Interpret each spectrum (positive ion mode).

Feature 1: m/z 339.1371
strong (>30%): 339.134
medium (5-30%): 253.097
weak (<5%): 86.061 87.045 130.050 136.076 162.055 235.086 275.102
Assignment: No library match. Formula: undetermined. Fragments with one fitting formula: 87.045 C4H7O2+, 86.061 C4H8NO+. It comes off at 16.4 min.

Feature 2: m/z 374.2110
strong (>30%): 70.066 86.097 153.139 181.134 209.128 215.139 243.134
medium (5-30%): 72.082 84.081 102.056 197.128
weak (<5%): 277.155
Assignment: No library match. Formula: undetermined. Fragments with one fitting formula: 102.056 C4H8NO2+, 86.097 C5H12N+, 84.081 C5H10N+, 72.082 C4H10N+, 70.066 C4H8N+. Possible markers: 86.097 (leucine or isoleucine immonium), 84.081 (lysine or pipecolate immonium), 70.066 (proline immonium). It comes off at 16.4 min.

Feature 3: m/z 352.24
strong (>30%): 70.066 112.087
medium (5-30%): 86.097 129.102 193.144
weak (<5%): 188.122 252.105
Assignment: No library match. Formula: undetermined. Fragments with one fitting formula: 86.097 C5H12N+, 70.066 C4H8N+. Possible markers: 70.066 (proline immonium). It comes off at 16.4 min.

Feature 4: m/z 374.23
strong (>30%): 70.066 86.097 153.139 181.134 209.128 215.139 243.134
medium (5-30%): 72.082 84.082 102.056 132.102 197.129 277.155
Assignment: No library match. Formula: undetermined. Fragments with one fitting formula: 102.056 C4H8NO2+, 86.097 C5H12N+, 84.082 C5H10N+, 72.082 C4H10N+, 70.066 C4H8N+. Possible markers: 86.097 (leucine or isoleucine immonium), 84.082 (lysine or pipecolate immonium), 70.066 (proline immonium). It comes off at 16.4 min.

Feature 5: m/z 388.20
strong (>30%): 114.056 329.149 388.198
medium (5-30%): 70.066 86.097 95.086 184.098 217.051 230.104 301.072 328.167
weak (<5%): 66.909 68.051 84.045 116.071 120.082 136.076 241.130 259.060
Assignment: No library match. Formula: undetermined. Fragments with one fitting formula: 120.082 C8H10N+, 116.071 C5H10NO2+, 114.056 C5H8NO2+, 95.086 C7H11+, 86.097 C5H12N+, 84.045 C4H6NO+, 70.066 C4H8N+, 68.051 C4H6N+. Possible markers: 86.097 (leucine or isoleucine immonium), 70.066 (proline immonium). It comes off at 16.4 min.

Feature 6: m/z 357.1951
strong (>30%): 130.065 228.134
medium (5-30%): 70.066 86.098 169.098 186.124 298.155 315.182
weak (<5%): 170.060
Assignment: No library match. Formula: undetermined. Fragments with one fitting formula: 86.098 C5H12N+, 70.066 C4H8N+. It comes off at 16.4 min.

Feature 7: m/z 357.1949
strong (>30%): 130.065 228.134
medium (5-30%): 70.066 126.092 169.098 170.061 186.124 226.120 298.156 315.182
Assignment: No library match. Formula: undetermined. Fragments with one fitting formula: 70.066 C4H8N+. It comes off at 16.4 min.

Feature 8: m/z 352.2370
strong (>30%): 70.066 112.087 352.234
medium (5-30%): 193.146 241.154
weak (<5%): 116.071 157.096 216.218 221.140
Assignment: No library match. Formula: undetermined. Fragments with one fitting formula: 70.066 C4H8N+. Possible markers: 70.066 (proline immonium). It comes off at 16.4 min.

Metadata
Organism: Streptomyces coelicolor
Acquired on: Diones UltiMate 3000
Preparation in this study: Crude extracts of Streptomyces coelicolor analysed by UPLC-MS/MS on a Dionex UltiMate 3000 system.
Data set: Streptomyces data August 2019
Tags: Streptomyces
